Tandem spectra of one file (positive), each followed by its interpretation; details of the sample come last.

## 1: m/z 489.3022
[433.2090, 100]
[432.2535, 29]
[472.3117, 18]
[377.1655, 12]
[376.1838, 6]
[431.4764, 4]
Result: Best ion formula, uncertain: C29H44O4P+. What was isolated is the M+2 isotope of that ion. It comes off at 6.1 min.

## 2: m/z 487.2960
[375.1716, 100] = C21H28O4P+
[319.1089, 18] = C17H20O4P+
[431.2338, 16] = C25H36O4P+ (C4H8 lost)
Result: Tentatively CC(C)(C)c1cc2c(c(C(C)(C)C)c1)OP(=O)(O)Oc1c(cc(C(C)(C)C)cc1C(C)(C)C)C2 (C29H43O4P, [M+H]+). Likely class: Organic phosphoric acids and derivatives. It comes off at 5.9 min.
Candidates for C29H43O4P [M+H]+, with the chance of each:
  CC(C)(C)c1cc2c(c(C(C)(C)C)c1)OP(=O)(O)Oc1c(cc(C(C)(C)C)cc1C(C)(C)C)C2: 0.53
  CC(C)(C)c1ccc2c(C(C)(C)C)c1Cc1c(C(C)(C)C)ccc(c1C(C)(C)C)OP(=O)(O)O2: 0.04
  COP1(=O)Oc2c(cc(C(C)(C)C)cc2C(C)(C)C)-c2cc(C(C)(C)C)cc(C(C)(C)C)c2O1: 0.04
  CC(C)(C)c1cc2c(c(C(C)(C)C)c1)Cc1c(cc(C(C)(C)C)cc1C(C)(C)C)OP(=O)(O)O2: 0.04
  not listed: 0.35

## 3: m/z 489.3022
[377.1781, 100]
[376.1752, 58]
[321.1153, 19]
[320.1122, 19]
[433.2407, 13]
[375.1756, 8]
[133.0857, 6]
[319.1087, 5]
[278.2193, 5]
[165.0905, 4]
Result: Best ion formula, uncertain: C29H44O4P+. What was isolated is the M+2 isotope of that ion. It comes off at 6.0 min.

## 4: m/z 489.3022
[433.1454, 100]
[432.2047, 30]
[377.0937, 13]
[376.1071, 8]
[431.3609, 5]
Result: Best ion formula, uncertain: C29H44O4P+. What was isolated is the M+2 isotope of that ion. It comes off at 5.6 min.

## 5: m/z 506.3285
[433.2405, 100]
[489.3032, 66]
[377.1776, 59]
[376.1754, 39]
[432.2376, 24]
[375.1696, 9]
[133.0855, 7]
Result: Neutral losses: NH3 to 489.3032. Ranked ion formulas (unconfirmed): C29H48NO4S+ (52% of fragment height); C23H49NNaO9+ (50% of fragment height). Assuming C29H48NO4S+: main product ions: 489.3032 C29H45O4S+, 433.2405 C25H37O4S+, 377.1776 C21H29O4S+. It comes off at 5.8 min.

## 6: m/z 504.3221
[375.1719, 100] = C21H28O4P+
[431.2339, 71] = C25H36O4P+ (C4H11N lost)
[487.2969, 23] = C29H44O4P+ (NH3 lost)
[319.1089, 7] = C17H20O4P+
Result: Best ion formula, uncertain: C29H47NO4P+. It comes off at 5.8 min.
Candidates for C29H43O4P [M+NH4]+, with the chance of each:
  CC(C)(C)c1cc2c(c(C(C)(C)C)c1)OP(=O)(O)Oc1c(cc(C(C)(C)C)cc1C(C)(C)C)C2: 0.47
  not listed: 0.53

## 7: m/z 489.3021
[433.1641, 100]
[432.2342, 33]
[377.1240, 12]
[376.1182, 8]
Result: Best ion formula, uncertain: C29H44O4P+. What was isolated is the M+2 isotope of that ion. It comes off at 5.9 min.

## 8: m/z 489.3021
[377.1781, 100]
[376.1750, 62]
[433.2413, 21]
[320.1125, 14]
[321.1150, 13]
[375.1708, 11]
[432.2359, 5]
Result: Best ion formula, uncertain: C29H44O4P+. What was isolated is the M+2 isotope of that ion. It comes off at 5.9 min.

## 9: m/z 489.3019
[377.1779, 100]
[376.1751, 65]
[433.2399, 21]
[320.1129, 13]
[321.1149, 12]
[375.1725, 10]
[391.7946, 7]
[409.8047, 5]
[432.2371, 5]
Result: Best ion formula, uncertain: C29H44O4P+. What was isolated is the M+2 isotope of that ion. It comes off at 5.7 min.

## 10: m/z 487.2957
[375.1718, 100] = C21H28O4P+
[319.1092, 17] = C17H20O4P+
[431.2340, 16] = C25H36O4P+ (C4H8 lost)
Result: Tentatively CC(C)(C)c1cc2c(c(C(C)(C)C)c1)OP(=O)(O)Oc1c(cc(C(C)(C)C)cc1C(C)(C)C)C2 (C29H43O4P, [M+H]+). Likely class: Organic phosphoric acids and derivatives. It comes off at 5.6 min.
Candidates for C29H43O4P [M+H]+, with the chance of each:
  CC(C)(C)c1cc2c(c(C(C)(C)C)c1)OP(=O)(O)Oc1c(cc(C(C)(C)C)cc1C(C)(C)C)C2: 0.53
  CC(C)(C)c1ccc2c(C(C)(C)C)c1Cc1c(C(C)(C)C)ccc(c1C(C)(C)C)OP(=O)(O)O2: 0.04
  COP1(=O)Oc2c(cc(C(C)(C)C)cc2C(C)(C)C)-c2cc(C(C)(C)C)cc(C(C)(C)C)c2O1: 0.04
  CC(C)(C)c1cc2c(c(C(C)(C)C)c1)Cc1c(cc(C(C)(C)C)cc1C(C)(C)C)OP(=O)(O)O2: 0.04
  not listed: 0.35

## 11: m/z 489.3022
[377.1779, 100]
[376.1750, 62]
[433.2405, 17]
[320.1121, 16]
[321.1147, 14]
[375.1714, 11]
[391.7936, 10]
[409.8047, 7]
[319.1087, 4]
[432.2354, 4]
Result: Best ion formula, uncertain: C29H44O4P+. What was isolated is the M+2 isotope of that ion. It comes off at 5.5 min.

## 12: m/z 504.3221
[375.1716, 100] = C21H28O4P+
[431.2336, 74] = C25H36O4P+ (C4H11N lost)
[487.2968, 23] = C29H44O4P+ (NH3 lost)
[319.1083, 7] = C17H20O4P+
Result: Best ion formula, uncertain: C29H47NO4P+. It comes off at 5.6 min.
Candidates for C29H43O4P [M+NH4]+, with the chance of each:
  CC(C)(C)c1cc2c(c(C(C)(C)C)c1)OP(=O)(O)Oc1c(cc(C(C)(C)C)cc1C(C)(C)C)C2: 0.47
  not listed: 0.53

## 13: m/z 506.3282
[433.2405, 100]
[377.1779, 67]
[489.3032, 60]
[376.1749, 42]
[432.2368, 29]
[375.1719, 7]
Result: Neutral losses: NH3 to 489.3032. Ranked ion formulas (unconfirmed): C29H48NO4S+ (51% of fragment height); C23H49NNaO9+ (51% of fragment height). It comes off at 5.5 min.

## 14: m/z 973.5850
[487.2347, 100] = C24H41O6P2+
[375.1418, 55]
[431.1539, 43]
[319.1589, 12] = C15H29O3P2+
[263.0896, 5]
Result: Best ion formula, uncertain: C58H87O8P2+. A better scan would help confirm this. It comes off at 6.0 min.
Candidates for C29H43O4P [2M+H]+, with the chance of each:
  CC(C)(C)c1cc2c(c(C(C)(C)C)c1)OP(=O)(O)Oc1c(cc(C(C)(C)C)cc1C(C)(C)C)C2: 0.30
  not listed: 0.70

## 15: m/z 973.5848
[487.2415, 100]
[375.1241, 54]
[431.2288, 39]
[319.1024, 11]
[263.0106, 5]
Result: Best ion formula, uncertain: C58H87O8P2+. A better scan would help confirm this. It comes off at 5.7 min.

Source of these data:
Sample origin: Homo sapiens
MS platform: LTQ Velos ETD
Method: LC-MS/MS lipidomics positive mode
Material: blood plasma
Clinical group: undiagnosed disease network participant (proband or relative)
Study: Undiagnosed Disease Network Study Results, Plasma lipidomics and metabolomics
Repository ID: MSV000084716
